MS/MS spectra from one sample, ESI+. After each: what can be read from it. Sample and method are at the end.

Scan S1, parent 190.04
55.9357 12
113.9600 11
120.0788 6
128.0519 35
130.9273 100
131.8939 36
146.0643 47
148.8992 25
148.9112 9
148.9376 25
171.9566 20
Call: Reads as inorganic or metal-containing ion. This scan alone may not settle the call. Estimated probability 0.78. It comes off at 218 s.

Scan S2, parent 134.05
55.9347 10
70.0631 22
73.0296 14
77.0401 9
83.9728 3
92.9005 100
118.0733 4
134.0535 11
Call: Reads as inorganic or metal-containing ion. This scan alone may not settle the call. Estimated probability 0.78. It comes off at 218 s.

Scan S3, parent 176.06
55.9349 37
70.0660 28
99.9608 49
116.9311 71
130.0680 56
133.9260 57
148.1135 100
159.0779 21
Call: Reads as inorganic or metal-containing ion. This scan alone may not settle the call. Estimated probability 0.78. The spectrum may be mixed. It comes off at 218 s.

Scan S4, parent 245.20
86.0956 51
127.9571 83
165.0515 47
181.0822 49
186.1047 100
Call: Reads as inorganic or metal-containing ion. This scan alone may not settle the call. Estimated probability 0.78. The spectrum may be mixed. It comes off at 217 s.

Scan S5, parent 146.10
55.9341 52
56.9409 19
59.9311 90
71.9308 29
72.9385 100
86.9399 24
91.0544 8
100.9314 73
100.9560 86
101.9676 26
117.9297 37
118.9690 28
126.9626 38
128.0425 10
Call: Reads as inorganic or metal-containing ion. Estimated probability 0.80. It comes off at 216 s.

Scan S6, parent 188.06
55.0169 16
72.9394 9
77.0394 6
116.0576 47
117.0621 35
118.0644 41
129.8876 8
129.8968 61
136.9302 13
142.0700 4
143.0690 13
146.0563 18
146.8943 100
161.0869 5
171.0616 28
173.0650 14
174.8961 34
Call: Reads as inorganic or metal-containing ion. This scan alone may not settle the call. Estimated probability 0.78. It comes off at 215 s.

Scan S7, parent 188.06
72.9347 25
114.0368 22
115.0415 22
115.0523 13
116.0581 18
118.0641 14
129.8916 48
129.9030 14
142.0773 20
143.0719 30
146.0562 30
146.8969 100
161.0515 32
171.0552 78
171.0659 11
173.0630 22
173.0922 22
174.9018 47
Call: Reads as inorganic or metal-containing ion. This scan alone may not settle the call. Estimated probability 0.78. It comes off at 218 s.

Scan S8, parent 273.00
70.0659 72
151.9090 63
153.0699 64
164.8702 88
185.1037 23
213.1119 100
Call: Reads as inorganic or metal-containing ion. This scan alone may not settle the call. Estimated probability 0.78. It comes off at 218 s.

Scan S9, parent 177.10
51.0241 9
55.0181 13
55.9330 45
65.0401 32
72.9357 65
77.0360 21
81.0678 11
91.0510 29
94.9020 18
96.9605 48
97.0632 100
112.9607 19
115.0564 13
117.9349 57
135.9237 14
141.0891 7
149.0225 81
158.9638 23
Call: Reads as inorganic or metal-containing ion. This scan alone may not settle the call. Estimated probability 0.78. It comes off at 216 s.

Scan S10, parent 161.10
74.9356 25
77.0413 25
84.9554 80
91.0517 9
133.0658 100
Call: Reads as inorganic or metal-containing ion. This scan alone may not settle the call. Estimated probability 0.78. It comes off at 216 s.

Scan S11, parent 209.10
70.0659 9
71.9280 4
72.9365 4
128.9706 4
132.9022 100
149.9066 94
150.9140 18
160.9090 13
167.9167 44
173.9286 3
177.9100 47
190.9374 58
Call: Reads as inorganic or metal-containing ion. Estimated probability 0.80. It comes off at 217 s.

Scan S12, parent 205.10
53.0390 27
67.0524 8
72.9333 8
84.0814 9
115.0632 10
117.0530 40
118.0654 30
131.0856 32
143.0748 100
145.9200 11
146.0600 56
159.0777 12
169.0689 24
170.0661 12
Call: By mass alone: 131.0856 C10H11+, 53.0390 C4H5+. No formula scored well. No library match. It comes off at 217 s.

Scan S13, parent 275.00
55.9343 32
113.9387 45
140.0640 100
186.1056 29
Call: Reads as inorganic or metal-containing ion. This scan alone may not settle the call. Estimated probability 0.78. It comes off at 217 s.

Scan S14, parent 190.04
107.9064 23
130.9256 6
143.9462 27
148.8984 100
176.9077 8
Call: Reads as inorganic or metal-containing ion. This scan alone may not settle the call. Estimated probability 0.78. It comes off at 216 s.

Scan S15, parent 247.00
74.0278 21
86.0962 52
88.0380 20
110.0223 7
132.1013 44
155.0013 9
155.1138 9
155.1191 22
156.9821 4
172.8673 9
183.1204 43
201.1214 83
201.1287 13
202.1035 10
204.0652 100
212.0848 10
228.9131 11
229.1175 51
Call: Reads as inorganic or metal-containing ion. This scan alone may not settle the call. Estimated probability 0.78. It comes off at 217 s.

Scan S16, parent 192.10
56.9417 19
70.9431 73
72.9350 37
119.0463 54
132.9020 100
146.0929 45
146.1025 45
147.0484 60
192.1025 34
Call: Reads as inorganic or metal-containing ion. This scan alone may not settle the call. Estimated probability 0.78. The spectrum may be mixed. It comes off at 216 s.

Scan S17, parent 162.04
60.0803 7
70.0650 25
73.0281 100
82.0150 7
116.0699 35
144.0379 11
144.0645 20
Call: By mass alone: 73.0281 C3H5O2+. No formula scored well. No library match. It comes off at 218 s.

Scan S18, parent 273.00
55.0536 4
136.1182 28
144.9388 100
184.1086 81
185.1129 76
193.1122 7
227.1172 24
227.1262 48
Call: Reads as inorganic or metal-containing ion. This scan alone may not settle the call. Estimated probability 0.78. It comes off at 215 s.

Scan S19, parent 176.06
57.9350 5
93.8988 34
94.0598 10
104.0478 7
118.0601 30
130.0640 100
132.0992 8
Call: Reads as inorganic or metal-containing ion. This scan alone may not settle the call. Estimated probability 0.78. It comes off at 215 s.

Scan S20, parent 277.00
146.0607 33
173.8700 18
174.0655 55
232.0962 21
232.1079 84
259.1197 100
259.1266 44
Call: Reads as inorganic or metal-containing ion. This scan alone may not settle the call. Estimated probability 0.78. It comes off at 217 s.

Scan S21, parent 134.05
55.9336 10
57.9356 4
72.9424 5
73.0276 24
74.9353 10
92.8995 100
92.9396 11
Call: Reads as inorganic or metal-containing ion. Estimated probability 0.80. It comes off at 216 s.

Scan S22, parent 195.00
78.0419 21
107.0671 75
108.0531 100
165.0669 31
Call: Reads as inorganic or metal-containing ion. This scan alone may not settle the call. Estimated probability 0.78. It comes off at 217 s.

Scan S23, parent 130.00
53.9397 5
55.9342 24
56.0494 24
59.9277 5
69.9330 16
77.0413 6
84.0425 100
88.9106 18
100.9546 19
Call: Reads as inorganic or metal-containing ion. This scan alone may not settle the call. Estimated probability 0.78. It comes off at 217 s.

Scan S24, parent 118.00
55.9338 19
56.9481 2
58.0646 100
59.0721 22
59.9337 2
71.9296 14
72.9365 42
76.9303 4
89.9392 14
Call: Reads as inorganic or metal-containing ion. Estimated probability 0.80. It comes off at 217 s.

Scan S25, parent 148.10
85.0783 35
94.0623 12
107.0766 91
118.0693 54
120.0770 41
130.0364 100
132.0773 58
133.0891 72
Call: Reads as inorganic or metal-containing ion. This scan alone may not settle the call. Estimated probability 0.78. It comes off at 216 s.

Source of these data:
Sample origin: Mus musculus
Acquired on: ABI Sciex 5600 TripleTOF
Sample metadata: treatment: none (chow diet); material: serum; genotype: Ahr knockout (Ahr-/-); chromatography: Reversed phase; ACQUITY UPLC BEH C18 (100 x 2.1mm,1.7um)
Project: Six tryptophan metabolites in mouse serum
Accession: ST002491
